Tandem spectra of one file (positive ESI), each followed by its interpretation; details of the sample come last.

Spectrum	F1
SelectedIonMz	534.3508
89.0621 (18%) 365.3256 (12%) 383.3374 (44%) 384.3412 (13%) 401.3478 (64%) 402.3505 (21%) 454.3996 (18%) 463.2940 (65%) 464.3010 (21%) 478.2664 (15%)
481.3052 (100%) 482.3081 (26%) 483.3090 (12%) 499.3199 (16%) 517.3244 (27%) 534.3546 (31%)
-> The ion is C27H52NO7S+. Class: Steroids and steroid derivatives. A better scan would help confirm this. Estimated probability 0.95. Observed at 1.8 min. CE 20.
Assigned peaks: 517.3244 = C27H49O7S+ loss of NH3; 464.3010 = C23H46NO6S+ loss of C4H6O; 401.3478 = C24H49O2S+; 383.3374 = C24H47OS+; 365.3256 = C24H45S+

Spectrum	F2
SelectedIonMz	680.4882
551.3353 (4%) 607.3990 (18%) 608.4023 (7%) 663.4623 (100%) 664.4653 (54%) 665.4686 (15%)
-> Best ion formula, uncertain: C42H67NO4P+. Observed at 1.8 min. CE 20.

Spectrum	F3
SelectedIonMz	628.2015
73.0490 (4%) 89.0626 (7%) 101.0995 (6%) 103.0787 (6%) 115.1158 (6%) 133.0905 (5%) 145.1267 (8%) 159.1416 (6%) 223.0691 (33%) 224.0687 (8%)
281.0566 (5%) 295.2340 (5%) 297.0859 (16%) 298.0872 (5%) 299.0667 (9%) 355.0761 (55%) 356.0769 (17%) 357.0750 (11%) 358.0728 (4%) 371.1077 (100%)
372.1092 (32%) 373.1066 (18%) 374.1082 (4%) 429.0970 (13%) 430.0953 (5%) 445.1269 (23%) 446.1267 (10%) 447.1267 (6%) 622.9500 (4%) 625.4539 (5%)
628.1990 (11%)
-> Reads as siloxane background ion. A better scan would help confirm this. Estimated probability 0.93. Observed at 1.8 min. CE 20.

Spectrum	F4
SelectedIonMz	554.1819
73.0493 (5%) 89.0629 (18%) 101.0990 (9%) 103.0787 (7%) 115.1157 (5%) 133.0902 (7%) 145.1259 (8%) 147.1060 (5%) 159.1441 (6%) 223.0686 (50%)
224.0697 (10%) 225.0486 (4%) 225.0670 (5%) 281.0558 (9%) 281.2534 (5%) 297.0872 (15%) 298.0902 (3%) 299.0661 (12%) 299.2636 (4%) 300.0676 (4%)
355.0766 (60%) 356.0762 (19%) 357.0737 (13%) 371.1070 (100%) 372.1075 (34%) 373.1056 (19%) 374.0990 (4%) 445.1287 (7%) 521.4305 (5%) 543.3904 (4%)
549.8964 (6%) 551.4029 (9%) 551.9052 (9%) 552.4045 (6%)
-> Reads as siloxane background ion. A better scan would help confirm this. Estimated probability 0.93. Observed at 1.8 min. CE 20.

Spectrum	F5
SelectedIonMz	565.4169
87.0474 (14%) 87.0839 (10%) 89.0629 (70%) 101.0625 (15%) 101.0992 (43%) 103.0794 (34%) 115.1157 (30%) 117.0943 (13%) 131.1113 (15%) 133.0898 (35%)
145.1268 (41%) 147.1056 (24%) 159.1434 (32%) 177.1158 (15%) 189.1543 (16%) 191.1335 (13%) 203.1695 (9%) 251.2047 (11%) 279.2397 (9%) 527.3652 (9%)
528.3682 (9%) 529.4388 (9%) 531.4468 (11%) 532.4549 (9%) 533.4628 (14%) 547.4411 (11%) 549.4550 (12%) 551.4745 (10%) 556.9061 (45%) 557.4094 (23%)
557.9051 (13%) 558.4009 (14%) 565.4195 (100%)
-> Reads as multiply charged ion. This ion alone may not settle the call. Estimated probability 0.90. Observed at 1.8 min. CE 20.

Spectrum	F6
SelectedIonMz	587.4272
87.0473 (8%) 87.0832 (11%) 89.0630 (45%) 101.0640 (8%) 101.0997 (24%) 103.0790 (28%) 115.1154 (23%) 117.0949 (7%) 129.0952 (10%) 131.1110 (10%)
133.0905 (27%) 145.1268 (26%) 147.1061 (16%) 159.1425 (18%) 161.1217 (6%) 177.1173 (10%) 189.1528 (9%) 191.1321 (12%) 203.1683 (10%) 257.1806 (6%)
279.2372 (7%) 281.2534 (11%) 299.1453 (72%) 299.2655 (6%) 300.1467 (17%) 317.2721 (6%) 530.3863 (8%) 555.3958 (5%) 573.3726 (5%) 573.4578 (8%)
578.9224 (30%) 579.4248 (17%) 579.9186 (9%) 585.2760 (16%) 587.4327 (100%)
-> Reads as multiply charged ion. This ion alone may not settle the call. Estimated probability 0.90. Observed at 1.8 min. CE 20.

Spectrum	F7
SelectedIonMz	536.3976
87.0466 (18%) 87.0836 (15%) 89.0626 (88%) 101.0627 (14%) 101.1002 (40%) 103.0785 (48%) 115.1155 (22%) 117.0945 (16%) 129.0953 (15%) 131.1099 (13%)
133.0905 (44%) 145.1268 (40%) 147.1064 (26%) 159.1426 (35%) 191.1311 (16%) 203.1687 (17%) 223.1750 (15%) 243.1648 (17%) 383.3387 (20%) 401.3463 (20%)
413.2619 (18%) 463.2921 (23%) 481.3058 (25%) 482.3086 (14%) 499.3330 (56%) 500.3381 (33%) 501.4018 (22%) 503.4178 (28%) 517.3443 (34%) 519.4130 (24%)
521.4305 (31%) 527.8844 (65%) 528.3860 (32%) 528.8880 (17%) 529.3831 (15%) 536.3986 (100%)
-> Reads as multiply charged ion. This ion alone may not settle the call. Estimated probability 0.90. Observed at 1.8 min. CE 20.

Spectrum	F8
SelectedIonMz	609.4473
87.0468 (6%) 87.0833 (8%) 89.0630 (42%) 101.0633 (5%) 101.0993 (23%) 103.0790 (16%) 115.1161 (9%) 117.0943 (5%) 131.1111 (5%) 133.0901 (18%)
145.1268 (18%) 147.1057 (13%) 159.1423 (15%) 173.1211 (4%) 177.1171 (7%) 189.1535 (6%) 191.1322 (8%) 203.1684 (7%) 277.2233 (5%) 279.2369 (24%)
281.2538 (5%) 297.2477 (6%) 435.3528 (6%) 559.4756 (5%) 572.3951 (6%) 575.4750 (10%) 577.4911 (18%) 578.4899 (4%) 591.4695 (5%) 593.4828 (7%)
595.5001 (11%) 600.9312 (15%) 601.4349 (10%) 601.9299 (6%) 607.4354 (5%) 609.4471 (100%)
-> Reads as multiply charged ion. This ion alone may not settle the call. Estimated probability 0.90. Observed at 1.9 min. CE 20.

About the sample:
Sample origin: Homo sapiens
Acquired on: Bruker Impact II QqTOF
Sample metadata: material: serum; method: HILIC; SeQuant ZIC-pHILIC Column; Bruker Impact II QqTOF; clinical group: decompensated NAFLD-related cirrhosis; chromatography: HILIC; SeQuant ZIC-pHILIC Column
Dataset: Cirrhosis-related metabolomics study
